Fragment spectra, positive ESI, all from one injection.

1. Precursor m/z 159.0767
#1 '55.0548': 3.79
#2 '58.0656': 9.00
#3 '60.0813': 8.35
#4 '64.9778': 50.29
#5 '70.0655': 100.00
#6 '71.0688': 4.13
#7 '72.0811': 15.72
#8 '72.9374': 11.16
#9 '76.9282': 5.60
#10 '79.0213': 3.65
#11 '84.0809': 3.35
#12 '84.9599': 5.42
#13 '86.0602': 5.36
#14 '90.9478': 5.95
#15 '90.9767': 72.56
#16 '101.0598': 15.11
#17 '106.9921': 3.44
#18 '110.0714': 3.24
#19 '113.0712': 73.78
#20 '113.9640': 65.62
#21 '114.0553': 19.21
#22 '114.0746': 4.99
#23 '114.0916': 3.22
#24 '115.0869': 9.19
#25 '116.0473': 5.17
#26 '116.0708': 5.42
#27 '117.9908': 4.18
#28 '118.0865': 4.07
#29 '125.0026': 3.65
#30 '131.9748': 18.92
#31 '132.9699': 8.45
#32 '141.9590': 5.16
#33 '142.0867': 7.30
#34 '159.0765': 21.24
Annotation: Ion C6H11N2O3+, likely [M+H]+ of C6H10N2O3; structure open. Class: Carboxylic acids and derivatives. RT = 0.3 min.
Peaks:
  159.0765 precursor
  116.0708 C5H10NO2+ loss of HNCO
  115.0869 C5H11N2O+ loss of CO2
  114.0553 C5H8NO2+ loss of CH3NO
  113.0712 C5H9N2O+ loss of CH2O2
  101.0598 C5H9O2+ loss of CH2N2O
  86.0602 C4H8NO+ loss of C2H3NO2
  72.0811 C4H10N+ loss of C2HNO3
  70.0655 C4H8N+ loss of C2H3NO3
  60.0813 C3H10N+ loss of C3HNO3
  58.0656 C3H8N+ loss of C3H3NO3

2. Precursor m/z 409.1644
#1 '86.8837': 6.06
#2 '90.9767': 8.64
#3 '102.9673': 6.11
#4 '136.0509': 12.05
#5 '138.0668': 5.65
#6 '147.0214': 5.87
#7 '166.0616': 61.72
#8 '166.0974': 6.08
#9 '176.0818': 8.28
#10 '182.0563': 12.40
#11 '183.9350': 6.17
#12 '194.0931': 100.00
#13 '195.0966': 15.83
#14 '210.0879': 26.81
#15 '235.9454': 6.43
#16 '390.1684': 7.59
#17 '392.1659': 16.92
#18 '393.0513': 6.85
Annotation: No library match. Formula: undetermined. Low-mass fragments fit 166.0974 C8H12N3O+, 138.0668 C6H8N3O+. RT = 2.7 min

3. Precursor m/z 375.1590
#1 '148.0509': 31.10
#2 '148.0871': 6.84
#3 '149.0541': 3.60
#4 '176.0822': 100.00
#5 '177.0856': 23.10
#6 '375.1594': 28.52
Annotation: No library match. Formula candidates: C19H24ClN4O2+ (55% of fragment height). Low-mass fragments fit 148.0871 C8H10N3+. RT = 3.2 min

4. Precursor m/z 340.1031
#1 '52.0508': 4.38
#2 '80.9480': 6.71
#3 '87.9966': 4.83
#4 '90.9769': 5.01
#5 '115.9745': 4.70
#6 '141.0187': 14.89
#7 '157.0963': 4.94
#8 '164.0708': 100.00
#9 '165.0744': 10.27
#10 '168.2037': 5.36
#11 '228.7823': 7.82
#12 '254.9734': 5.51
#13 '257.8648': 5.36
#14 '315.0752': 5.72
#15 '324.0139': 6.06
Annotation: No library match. Formula candidates: C15H18NO8+ (35% of fragment height). Precursor loses C6H8O6 to 164.0708. Low-mass fragments fit 141.0187 C6H5O4+. RT = 2.4 min

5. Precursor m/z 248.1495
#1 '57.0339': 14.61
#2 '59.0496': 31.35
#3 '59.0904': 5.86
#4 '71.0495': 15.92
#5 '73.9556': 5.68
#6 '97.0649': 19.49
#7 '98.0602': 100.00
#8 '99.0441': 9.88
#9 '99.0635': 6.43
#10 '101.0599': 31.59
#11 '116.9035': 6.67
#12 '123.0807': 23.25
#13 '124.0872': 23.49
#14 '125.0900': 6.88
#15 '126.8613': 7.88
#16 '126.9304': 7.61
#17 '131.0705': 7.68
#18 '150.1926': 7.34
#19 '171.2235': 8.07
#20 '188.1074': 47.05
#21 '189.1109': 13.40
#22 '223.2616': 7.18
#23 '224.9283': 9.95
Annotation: Best ion formula, uncertain: C11H22NO5+. RT = 3.6 min.
Peaks:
  131.0705 C6H11O3+ loss of C5H11NO2
  123.0807 C8H11O+ loss of C3H11NO4
  101.0599 C5H9O2+ loss of C6H13NO3
  99.0441 C5H7O2+ loss of C6H15NO3
  98.0602 C5H8NO+ loss of C6H14O4
  97.0649 C6H9O+ loss of C5H13NO4
  71.0495 C4H7O+ loss of C7H15NO4
  59.0496 C3H7O+ loss of C8H15NO4
  57.0339 C3H5O+ loss of C8H17NO4

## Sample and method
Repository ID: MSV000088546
